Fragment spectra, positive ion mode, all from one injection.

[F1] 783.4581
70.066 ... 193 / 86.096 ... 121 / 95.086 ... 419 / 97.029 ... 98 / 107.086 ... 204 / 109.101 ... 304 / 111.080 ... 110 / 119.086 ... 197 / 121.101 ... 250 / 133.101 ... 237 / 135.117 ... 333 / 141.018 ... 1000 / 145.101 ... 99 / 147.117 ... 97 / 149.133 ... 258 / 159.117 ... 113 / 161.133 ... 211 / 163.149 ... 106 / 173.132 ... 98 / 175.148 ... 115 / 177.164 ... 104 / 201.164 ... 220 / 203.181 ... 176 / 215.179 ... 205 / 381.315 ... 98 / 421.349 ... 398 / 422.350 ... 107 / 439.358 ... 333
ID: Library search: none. Formula: undetermined. Small ions: 173.132 C13H17+, 163.149 C12H19+, 161.133 C12H17+, 159.117 C12H15+, 149.133 C11H17+, 147.117 C11H15+, 145.101 C11H13+, 135.117 C10H15+, 133.101 C10H13+, 121.101 C9H13+, 119.086 C9H11+, 109.101 C8H13+, 107.086 C8H11+, 97.029 C5H5O2+, 95.086 C7H11+, 86.096 C5H12N+, 70.066 C4H8N+. Commonly read as 70.066 (proline immonium), though other structures fit. Eluted at 3.5 min.

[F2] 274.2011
67.055 ... 682 C5H7+ / 69.070 ... 298 C5H9+ / 79.055 ... 290 C6H7+ / 81.070 ... 625 C6H9+ / 83.086 ... 224 C6H11+ / 84.081 ... 208 C5H10N+ / 84.960 ... 181 / 91.054 ... 278 C7H7+ / 93.070 ... 490 C7H9+ / 95.086 ... 799 C7H11+ / 105.070 ... 1000 C8H9+ / 107.085 ... 608 C8H11+ / 109.101 ... 290 C8H13+ / 117.070 ... 172 C9H9+ / 119.085 ... 828 C9H11+ / 121.101 ... 492 C9H13+ / 131.086 ... 656 C10H11+ / 133.101 ... 939 C10H13+ / 135.117 ... 186 C10H15+ / 145.101 ... 261 C11H13+ / 147.117 ... 974 C11H15+ / 159.118 ... 232 C12H15+ / 175.148 ... 261 C13H19+ (loss of CH9NO4) / 210.951 ... 536 / 229.144 ... 544 C12H21O4+ (loss of C2H7N) / 232.930 ... 246 / 238.252 ... 191 / 255.253 ... 245
ID: C14H28NO4+; most likely C14H27NO4 as [M+H]+. No structure assigned. Estimated probability 0.71. Eluted at 3.5 min.

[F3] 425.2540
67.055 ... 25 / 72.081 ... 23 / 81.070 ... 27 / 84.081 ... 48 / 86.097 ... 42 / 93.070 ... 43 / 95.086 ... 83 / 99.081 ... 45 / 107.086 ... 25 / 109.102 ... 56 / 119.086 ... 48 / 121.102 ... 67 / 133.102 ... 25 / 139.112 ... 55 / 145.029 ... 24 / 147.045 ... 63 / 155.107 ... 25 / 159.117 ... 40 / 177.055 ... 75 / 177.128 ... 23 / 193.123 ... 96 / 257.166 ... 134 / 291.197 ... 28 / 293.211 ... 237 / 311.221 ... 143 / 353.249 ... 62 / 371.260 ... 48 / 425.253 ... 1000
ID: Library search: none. Formula: undetermined. Precursor loses C5H8O4 to 293.211. Small ions: 159.117 C12H15+, 155.107 C9H15O2+, 133.102 C10H13+, 121.102 C9H13+, 119.086 C9H11+, 109.102 C8H13+, 107.086 C8H11+, 95.086 C7H11+, 93.070 C7H9+, 86.097 C5H12N+, 84.081 C5H10N+, 81.070 C6H9+, 72.081 C4H10N+, 67.055 C5H7+. Commonly read as 86.097 (leucine or isoleucine immonium), 84.081 (lysine or pipecolate immonium), though other structures fit. Eluted at 3.5 min.

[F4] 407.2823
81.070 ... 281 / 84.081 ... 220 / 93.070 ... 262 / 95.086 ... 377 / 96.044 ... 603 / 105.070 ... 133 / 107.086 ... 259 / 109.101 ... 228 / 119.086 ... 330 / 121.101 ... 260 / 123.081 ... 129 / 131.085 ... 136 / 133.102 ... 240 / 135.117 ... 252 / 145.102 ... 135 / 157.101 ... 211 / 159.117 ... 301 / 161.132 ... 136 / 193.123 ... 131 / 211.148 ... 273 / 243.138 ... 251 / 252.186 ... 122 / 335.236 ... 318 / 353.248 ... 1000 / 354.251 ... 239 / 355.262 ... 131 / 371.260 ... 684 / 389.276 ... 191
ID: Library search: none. Formula: undetermined. Precursor loses 2 H2O to 371.260. Small ions: 161.132 C12H17+, 159.117 C12H15+, 157.101 C12H13+, 145.102 C11H13+, 135.117 C10H15+, 133.102 C10H13+, 131.085 C10H11+, 121.101 C9H13+, 119.086 C9H11+, 109.101 C8H13+, 107.086 C8H11+, 105.070 C8H9+, 95.086 C7H11+, 93.070 C7H9+, 84.081 C5H10N+, 81.070 C6H9+. Commonly read as 84.081 (lysine or pipecolate immonium), though other structures fit. Eluted at 3.5 min.

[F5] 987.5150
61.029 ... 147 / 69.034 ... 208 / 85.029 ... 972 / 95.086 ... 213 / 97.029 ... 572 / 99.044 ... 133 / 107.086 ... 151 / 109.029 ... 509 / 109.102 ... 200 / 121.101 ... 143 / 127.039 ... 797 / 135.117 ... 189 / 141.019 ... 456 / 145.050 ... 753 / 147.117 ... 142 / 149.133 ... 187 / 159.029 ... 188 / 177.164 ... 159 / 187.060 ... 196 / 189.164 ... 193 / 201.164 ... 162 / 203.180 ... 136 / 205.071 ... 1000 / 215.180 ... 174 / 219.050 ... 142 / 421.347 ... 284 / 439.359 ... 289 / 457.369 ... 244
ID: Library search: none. Formula: undetermined. Small ions: 149.133 C11H17+, 147.117 C11H15+, 135.117 C10H15+, 121.101 C9H13+, 109.102 C8H13+, 107.086 C8H11+, 95.086 C7H11+, 85.029 C4H5O2+, 69.034 C4H5O+, 61.029 C2H5O2+. Eluted at 3.4 min.

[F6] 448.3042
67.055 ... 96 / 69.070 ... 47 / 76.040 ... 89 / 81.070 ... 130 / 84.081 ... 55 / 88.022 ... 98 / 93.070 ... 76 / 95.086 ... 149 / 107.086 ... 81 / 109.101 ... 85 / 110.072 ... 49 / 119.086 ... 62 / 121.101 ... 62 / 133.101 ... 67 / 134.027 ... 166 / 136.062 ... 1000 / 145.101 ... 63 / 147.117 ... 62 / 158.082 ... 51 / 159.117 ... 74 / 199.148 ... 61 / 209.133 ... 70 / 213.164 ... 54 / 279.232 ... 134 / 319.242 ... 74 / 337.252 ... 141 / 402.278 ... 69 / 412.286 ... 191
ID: Best ion formula, uncertain: C26H42NO5+. This scan alone may not settle the call. Some main peaks are unassigned, so the spectrum may be mixed. Eluted at 3.5 min.

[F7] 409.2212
67.055 ... 263 C5H7+ / 81.070 ... 328 C6H9+ / 93.070 ... 214 C7H9+ / 95.086 ... 346 C7H11+ / 96.045 ... 486 / 97.101 ... 83 C7H13+ / 99.081 ... 104 C6H11O+ / 105.070 ... 203 C8H9+ / 107.086 ... 275 C8H11+ / 109.101 ... 108 C8H13+ / 119.086 ... 100 C9H11+ / 121.101 ... 118 C9H13+ / 131.086 ... 107 C10H11+ / 133.101 ... 216 C10H13+ / 145.101 ... 110 C11H13+ / 147.044 ... 90 C9H7O2+ / 147.117 ... 118 C11H15+ / 149.133 ... 108 C11H17+ / 151.112 ... 86 C10H15O+ / 159.117 ... 107 C12H15+ / 189.112 ... 82 C9H17O4+ / 195.137 ... 185 C12H19O2+ / 275.200 ... 238 C18H27O2+ / 277.216 ... 438 C18H29O2+ / 293.212 ... 322 C18H29O3+ / 355.264 ... 278 / 391.211 ... 103 C20H32NaO6+ (loss of H2O) / 409.219 ... 1000 precursor
ID: Best ion formula, uncertain: C20H34NaO7+. Estimated probability 0.69. Eluted at 3.5 min.

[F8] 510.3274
67.055 ... 250 C5H7+ / 71.086 ... 277 C5H11+ / 81.070 ... 352 C6H9+ / 85.029 ... 240 C4H5O2+ / 93.070 ... 213 C7H9+ / 95.086 ... 221 C7H11+ / 97.101 ... 280 C7H13+ / 99.081 ... 328 C6H11O+ / 107.086 ... 193 C8H11+ / 109.101 ... 189 C8H13+ / 125.096 ... 377 C8H13O+ / 127.039 ... 446 C6H7O3+ / 133.101 ... 184 C10H13+ / 135.117 ... 174 C10H15+ / 151.112 ... 344 C10H15O+ / 161.133 ... 223 C12H17+ / 173.118 ... 250 C9H17O3+ / 179.143 ... 220 C12H19O+ / 189.112 ... 517 C9H17O4+ / 195.138 ... 364 C12H19O2+ / 213.148 ... 250 C12H21O3+ / 277.216 ... 1000 C18H29O2+ / 278.219 ... 193 / 295.226 ... 279 / 303.158 ... 231 / 321.170 ... 197 / 411.251 ... 329 / 412.254 ... 176 C18H38NO9+ (loss of C6H10O)
ID: C24H48NO10+; most likely C24H44O10 as [M+NH4]+. No structure assigned. Estimated probability 0.87. Eluted at 3.5 min.

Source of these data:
Organism or sample type: Mus musculus
Mass spectrometer: Q Exactive
Material: feces
Method: C18 UHPLC, Q Exactive, positive mode
Strain: C57BL/6N
Study: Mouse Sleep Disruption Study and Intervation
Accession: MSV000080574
